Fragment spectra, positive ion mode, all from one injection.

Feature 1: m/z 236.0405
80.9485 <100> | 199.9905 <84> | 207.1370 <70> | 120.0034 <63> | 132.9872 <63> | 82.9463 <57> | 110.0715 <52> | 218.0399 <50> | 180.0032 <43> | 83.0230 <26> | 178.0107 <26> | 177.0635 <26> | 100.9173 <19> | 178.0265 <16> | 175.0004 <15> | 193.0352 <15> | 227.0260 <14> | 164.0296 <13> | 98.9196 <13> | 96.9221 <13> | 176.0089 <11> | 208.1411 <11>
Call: Composition C6H12KN3NaO3+; not identified further. Another ion of the same compound would help confirm this. Observed at 0.3 min.

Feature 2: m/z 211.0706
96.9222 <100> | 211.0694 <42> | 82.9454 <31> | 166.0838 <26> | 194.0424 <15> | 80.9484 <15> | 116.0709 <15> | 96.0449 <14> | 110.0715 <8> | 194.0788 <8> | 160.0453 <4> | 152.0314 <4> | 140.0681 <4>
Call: By mass alone: 116.0709 C5H10NO2+, 96.0449 C5H6NO+. Observed at 0.4 min.

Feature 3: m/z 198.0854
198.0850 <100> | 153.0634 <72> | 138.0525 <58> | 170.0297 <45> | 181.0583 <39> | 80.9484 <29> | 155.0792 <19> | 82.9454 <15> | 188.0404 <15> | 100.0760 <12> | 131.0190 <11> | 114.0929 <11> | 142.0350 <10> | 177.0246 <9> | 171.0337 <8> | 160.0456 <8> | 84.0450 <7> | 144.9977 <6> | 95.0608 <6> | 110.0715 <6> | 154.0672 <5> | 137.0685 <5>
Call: Likely formula C6H13N3O3 ([M+Na]+, ion C6H13N3NaO3+). Class: Carboxylic acids and derivatives. Observed at 0.4 min.
Candidates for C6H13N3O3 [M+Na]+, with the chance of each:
- Citrulline, NC(=O)NCCCC(N)C(=O)O 35%
- none of these 65%
Peak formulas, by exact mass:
- 84.0450 = C4H6NO+ loss of C2H7N2NaO2
- 95.0608 = C5H7N2+ loss of CH6NNaO3
- 100.0760 = C5H10NO+ loss of CH3N2NaO2
- 110.0715 = C5H8N3+ loss of CH5NaO3
- 137.0685 = C5H10N2NaO+ loss of CH3NO2
- 138.0525 = C5H9NNaO2+ loss of CH4N2O
- 153.0634 = C5H10N2NaO2+ loss of CH3NO
- 181.0583 = C6H10N2NaO3+ loss of NH3
- 198.0850 = C6H13N3NaO3+ (precursor)

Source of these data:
Sample origin: Homo sapiens
Acquired on: Q Exactive
Preparation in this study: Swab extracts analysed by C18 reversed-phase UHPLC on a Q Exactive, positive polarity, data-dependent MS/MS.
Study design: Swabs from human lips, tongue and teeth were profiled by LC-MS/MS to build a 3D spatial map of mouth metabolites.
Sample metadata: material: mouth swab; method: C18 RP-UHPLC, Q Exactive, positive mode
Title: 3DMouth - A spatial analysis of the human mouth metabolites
Tags: Human, Swab, Mouth, Teeth
